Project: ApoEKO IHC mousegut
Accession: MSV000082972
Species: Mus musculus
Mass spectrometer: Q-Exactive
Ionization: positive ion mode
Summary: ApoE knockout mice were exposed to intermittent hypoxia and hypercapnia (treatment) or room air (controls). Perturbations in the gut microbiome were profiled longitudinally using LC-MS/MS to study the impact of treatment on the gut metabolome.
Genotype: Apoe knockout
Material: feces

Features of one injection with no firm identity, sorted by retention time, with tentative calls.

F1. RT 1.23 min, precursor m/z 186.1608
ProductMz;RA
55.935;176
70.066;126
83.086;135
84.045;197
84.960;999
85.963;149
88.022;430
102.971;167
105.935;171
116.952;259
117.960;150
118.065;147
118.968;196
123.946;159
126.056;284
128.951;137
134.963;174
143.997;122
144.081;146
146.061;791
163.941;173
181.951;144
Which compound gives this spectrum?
Small ions: 84.045 C4H6NO+, 83.086 C6H11+, 70.066 C4H8N+. Often a marker: 84.045 (glutamate or glutamine fragment); isomers are possible.

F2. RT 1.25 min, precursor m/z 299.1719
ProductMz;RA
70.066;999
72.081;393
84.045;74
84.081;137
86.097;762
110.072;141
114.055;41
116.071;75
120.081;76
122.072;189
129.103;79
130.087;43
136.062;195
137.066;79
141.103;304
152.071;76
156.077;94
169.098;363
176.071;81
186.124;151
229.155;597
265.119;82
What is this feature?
Candidate ion formulas, none certain: C13H23N4O4+ (89% of fragment height). If right, neutral C13H22N4O4, [M+H]+. Assuming C13H23N4O4+: fragment formulas: 229.155 C11H21N2O3+, 186.124 C8H16N3O2+, 176.071 C10H10NO2+, 169.098 C8H13N2O2+, 156.077 C6H10N3O2+, 152.071 C8H10NO2+, 141.103 C7H13N2O+, 130.087 C6H12NO2+, 129.103 C6H13N2O+, 122.072 C6H8N3+, 120.081 C8H10N+, 116.071 C5H10NO2+, 114.055 C5H8NO2+, 110.072 C5H8N3+, 86.097 C5H12N+, 84.081 C5H10N+, 84.045 C4H6NO+, 72.081 C4H10N+, 70.066 C4H8N+.

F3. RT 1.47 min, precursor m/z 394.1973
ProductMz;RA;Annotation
70.065;78;C4H8N+
72.081;470;C4H10N+
74.060;77;C3H8NO+
84.045;51;C4H6NO+
84.081;105;C5H10N+
86.097;255;C5H12N+
110.072;43;C5H8N3+
119.082;61;C4H11N2O2+
120.081;999;C8H10N+
121.085;89;
129.103;141;C6H13N2O+
136.076;169;C8H10NO+
148.061;86;C5H10NO4+
177.103;87;C10H13N2O+
205.098;44;C11H13N2O2+ (loss of C8H15NO4)
219.149;455;C13H19N2O+ (loss of C6H9NO5)
220.153;62;
230.113;44;C9H16N3O4+ (loss of C10H12O2)
233.165;61;C14H21N2O+ (loss of C5H7NO5)
247.144;137;C14H19N2O2+ (loss of C5H9NO4)
249.160;78;C14H21N2O2+ (loss of C5H7NO4)
295.129;50;C14H19N2O5+ (loss of C5H9NO)
What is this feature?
[M+H]+ of C19H27N3O6; a weak lead is Val-Phe-Glu, CC(C)C(N)C(=O)NC(Cc1ccccc1)C(=O)NC(CCC(=O)O)C(=O)O or something close to it.
Ranked candidates for C19H27N3O6 [M+H]+: Val-Phe-Glu, CC(C)C(N)C(=O)NC(Cc1ccccc1)C(=O)NC(CCC(=O)O)C(=O)O 0.54; something else 0.46

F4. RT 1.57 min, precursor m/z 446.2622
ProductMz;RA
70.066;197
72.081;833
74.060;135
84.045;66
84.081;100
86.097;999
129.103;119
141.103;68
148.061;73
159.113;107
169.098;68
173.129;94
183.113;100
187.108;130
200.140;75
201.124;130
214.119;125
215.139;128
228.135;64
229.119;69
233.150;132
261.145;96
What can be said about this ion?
Candidate ion formulas, none certain: C19H36N5O7+ (100% of fragment height). Small ions: 173.129 C8H17N2O2+, 169.098 C8H13N2O2+, 159.113 C7H15N2O2+, 148.061 C5H10NO4+, 141.103 C7H13N2O+, 129.103 C6H13N2O+, 86.097 C5H12N+, 84.081 C5H10N+, 84.045 C4H6NO+, 74.060 C3H8NO+, 72.081 C4H10N+, 70.066 C4H8N+. Often a marker: 86.097 (leucine or isoleucine immonium), 70.066 (proline immonium); isomers are possible.

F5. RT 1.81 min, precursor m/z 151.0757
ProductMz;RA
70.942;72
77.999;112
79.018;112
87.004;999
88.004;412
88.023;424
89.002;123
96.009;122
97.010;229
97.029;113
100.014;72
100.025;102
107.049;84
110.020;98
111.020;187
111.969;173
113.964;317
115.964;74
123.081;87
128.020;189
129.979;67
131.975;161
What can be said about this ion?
Small ions: 123.081 C8H11O+, 107.049 C7H7O+, 97.029 C5H5O2+, 79.018 C5H3O+.

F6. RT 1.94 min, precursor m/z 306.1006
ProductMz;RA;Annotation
69.070;55;C5H9+
70.066;136;C4H8N+
72.081;164;C4H10N+
79.054;61;C6H7+
84.081;90;C5H10N+
86.097;368;C5H12N+
93.070;54;C7H9+
107.086;94;C8H11+ (loss of C4H9NO6S)
110.072;58;
117.070;96;C9H9+ (loss of C3H11NO6S)
120.081;90;C8H10N+ (loss of C4H10O6S)
121.102;78;C9H13+ (loss of C3H7NO6S)
125.024;90;C6H5O3+ (loss of C6H15NO3S)
126.022;119;C2H8NO3S+ (loss of C10H12O3)
135.081;356;C9H11O+ (loss of C3H9NO5S)
137.097;66;C9H13O+ (loss of C3H7NO5S)
163.076;999;C10H11O2+ (loss of C2H9NO4S)
164.079;74;
164.108;79;C10H14NO+ (loss of C2H6O5S)
165.092;59;C10H13O2+ (loss of C2H7NO4S)
181.086;102;C10H13O3+ (loss of C2H7NO3S)
288.090;227;C12H18NO5S+ (loss of H2O)
Identity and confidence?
C12H20NO6S+; most likely C12H19NO6S as [M+H]+. No structure assigned.

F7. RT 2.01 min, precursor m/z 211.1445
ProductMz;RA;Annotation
70.065;235;C4H8N+ (loss of C7H11NO2)
81.070;151;C6H9+ (loss of C5H10N2O2)
84.960;350;
86.097;448;C5H12N+ (loss of C6H7NO2)
88.076;170;C4H10NO+ (loss of C7H9NO)
88.953;999;
93.070;140;C7H9+ (loss of C4H10N2O2)
95.086;215;C7H11+ (loss of C4H8N2O2)
106.963;171;
107.086;251;C8H11+ (loss of C3H8N2O2)
121.102;343;C9H13+ (loss of C2H6N2O2)
125.097;174;C8H13O+ (loss of C3H6N2O)
128.951;440;
129.980;174;
133.102;752;C10H13+ (loss of CH6N2O2)
139.112;286;C9H15O+ (loss of C2H4N2O)
143.997;175;
146.962;280;
147.990;253;
150.128;401;C10H16N+ (loss of CH3NO2)
168.139;886;C10H18NO+ (loss of HNCO)
211.145;502;precursor
Which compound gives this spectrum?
Ion formula probably C11H19N2O2+.

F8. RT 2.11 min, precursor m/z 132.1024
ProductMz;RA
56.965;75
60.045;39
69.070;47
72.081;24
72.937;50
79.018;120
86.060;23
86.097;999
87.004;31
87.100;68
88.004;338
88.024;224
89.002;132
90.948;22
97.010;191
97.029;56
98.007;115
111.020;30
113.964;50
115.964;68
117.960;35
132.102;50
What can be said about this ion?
C6H14NO2+; most likely C6H13NO2 as [M+H]+. No structure assigned. Some main peaks are unassigned, so the spectrum may be mixed.
